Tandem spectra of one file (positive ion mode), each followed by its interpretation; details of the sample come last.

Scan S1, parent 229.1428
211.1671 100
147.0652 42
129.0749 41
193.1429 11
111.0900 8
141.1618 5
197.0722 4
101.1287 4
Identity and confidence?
Best ion formula, uncertain: C12H21O4+. A better scan would help confirm this. Some main peaks are unassigned, so the spectrum may be mixed. Retention time: 67 s.

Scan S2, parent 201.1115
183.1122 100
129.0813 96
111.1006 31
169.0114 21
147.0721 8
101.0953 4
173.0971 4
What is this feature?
Best ion formula, uncertain: C10H17O4+. A better scan would help confirm this. Some main peaks are unassigned, so the spectrum may be mixed. Retention time: 66 s.

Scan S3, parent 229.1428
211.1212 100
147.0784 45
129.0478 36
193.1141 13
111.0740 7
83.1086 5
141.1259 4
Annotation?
Best ion formula, uncertain: C12H21O4+. A better scan would help confirm this. Some main peaks are unassigned, so the spectrum may be mixed. Retention time: 70 s.

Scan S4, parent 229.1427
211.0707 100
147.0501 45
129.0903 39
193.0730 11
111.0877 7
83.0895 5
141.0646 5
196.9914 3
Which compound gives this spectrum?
Best ion formula, uncertain: C12H21O4+. A better scan would help confirm this. Some main peaks are unassigned, so the spectrum may be mixed. Retention time: 71 s.

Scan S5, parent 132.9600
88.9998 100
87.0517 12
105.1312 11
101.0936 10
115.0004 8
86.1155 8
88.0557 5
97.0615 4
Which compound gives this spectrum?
Likely inorganic or metal-containing ion. A better scan would help confirm this. Estimated probability 0.78. Retention time: 67 s.

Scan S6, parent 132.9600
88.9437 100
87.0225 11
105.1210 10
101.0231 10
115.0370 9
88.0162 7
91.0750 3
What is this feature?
Likely inorganic or metal-containing ion. A better scan would help confirm this. Estimated probability 0.78. Retention time: 69 s.

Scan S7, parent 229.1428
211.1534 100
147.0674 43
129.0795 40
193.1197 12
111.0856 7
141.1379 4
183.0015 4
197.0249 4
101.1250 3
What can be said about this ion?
Ion formula C12H21O4+; adduct and structure open. A better scan would help confirm this. Some main peaks are unassigned, so the spectrum may be mixed. Retention time: 68 s.

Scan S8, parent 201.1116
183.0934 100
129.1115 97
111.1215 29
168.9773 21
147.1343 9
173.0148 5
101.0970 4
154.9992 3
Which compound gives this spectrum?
Best ion formula, uncertain: C10H17O4+. A better scan would help confirm this. Some main peaks are unassigned, so the spectrum may be mixed. Retention time: 69 s.

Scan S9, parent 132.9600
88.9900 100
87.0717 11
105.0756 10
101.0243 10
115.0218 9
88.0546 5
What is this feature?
Likely inorganic or metal-containing ion. A better scan would help confirm this. Estimated probability 0.78. Retention time: 66 s.

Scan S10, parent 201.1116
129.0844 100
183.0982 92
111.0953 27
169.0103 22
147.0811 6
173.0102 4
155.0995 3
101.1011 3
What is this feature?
Best ion formula, uncertain: C10H17O4+. A better scan would help confirm this. Some main peaks are unassigned, so the spectrum may be mixed. Retention time: 70 s.

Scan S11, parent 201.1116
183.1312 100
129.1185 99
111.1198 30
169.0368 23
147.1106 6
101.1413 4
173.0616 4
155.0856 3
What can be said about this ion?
Best ion formula, uncertain: C10H17O4+. A better scan would help confirm this. Some main peaks are unassigned, so the spectrum may be mixed. Retention time: 68 s.

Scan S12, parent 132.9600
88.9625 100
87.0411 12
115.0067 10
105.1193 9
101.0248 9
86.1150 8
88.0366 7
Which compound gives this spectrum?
Likely inorganic or metal-containing ion. A better scan would help confirm this. Estimated probability 0.78. Retention time: 68 s.

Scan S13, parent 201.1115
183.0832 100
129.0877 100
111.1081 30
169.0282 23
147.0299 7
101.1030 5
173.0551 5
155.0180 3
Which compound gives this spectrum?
Best ion formula, uncertain: C10H17O4+. A better scan would help confirm this. Some main peaks are unassigned, so the spectrum may be mixed. Retention time: 72 s.

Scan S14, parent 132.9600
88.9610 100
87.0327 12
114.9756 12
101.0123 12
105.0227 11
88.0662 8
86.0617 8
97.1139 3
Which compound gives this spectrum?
Likely inorganic or metal-containing ion. A better scan would help confirm this. Estimated probability 0.78. Retention time: 72 s.

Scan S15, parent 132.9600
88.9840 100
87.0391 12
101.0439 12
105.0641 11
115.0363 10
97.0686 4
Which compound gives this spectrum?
Likely inorganic or metal-containing ion. A better scan would help confirm this. Estimated probability 0.78. Retention time: 70 s.

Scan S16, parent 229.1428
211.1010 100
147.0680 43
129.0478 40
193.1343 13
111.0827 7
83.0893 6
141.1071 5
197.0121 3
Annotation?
Ion formula C12H21O4+; adduct and structure open. A better scan would help confirm this. Some main peaks are unassigned, so the spectrum may be mixed. Retention time: 74 s.

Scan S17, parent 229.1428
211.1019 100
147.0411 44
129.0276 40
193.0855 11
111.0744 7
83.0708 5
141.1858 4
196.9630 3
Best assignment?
Best ion formula, uncertain: C12H21O4+. A better scan would help confirm this. Some main peaks are unassigned, so the spectrum may be mixed. Retention time: 69 s.

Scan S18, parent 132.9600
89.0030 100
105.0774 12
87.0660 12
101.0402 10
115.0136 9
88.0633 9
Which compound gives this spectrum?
Likely inorganic or metal-containing ion. A better scan would help confirm this. Estimated probability 0.78. Retention time: 71 s.

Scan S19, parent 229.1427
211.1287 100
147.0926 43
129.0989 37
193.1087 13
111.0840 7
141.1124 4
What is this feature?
Ion formula C12H21O4+; adduct and structure open. A better scan would help confirm this. Retention time: 72 s.

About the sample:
Organism or sample type: Homo sapiens
Mass spectrometer: LTQ Orbitrap Velos (Thermo Scientific)
Run details: material: maternal plasma
Study: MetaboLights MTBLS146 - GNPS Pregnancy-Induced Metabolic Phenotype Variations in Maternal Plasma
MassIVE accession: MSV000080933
